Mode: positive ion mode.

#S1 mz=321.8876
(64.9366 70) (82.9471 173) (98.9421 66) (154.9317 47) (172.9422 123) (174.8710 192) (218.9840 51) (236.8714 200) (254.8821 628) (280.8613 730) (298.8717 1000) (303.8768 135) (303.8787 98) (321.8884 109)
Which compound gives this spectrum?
Likely inorganic or metal-containing ion. Confidence 0.80.

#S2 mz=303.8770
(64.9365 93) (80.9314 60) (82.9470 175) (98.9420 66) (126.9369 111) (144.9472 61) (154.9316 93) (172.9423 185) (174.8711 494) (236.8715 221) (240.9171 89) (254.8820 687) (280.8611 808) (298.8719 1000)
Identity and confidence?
Likely inorganic or metal-containing ion. Confidence 0.80.

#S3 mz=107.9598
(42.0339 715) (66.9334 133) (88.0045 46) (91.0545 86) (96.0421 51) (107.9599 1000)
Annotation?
Not annotated.
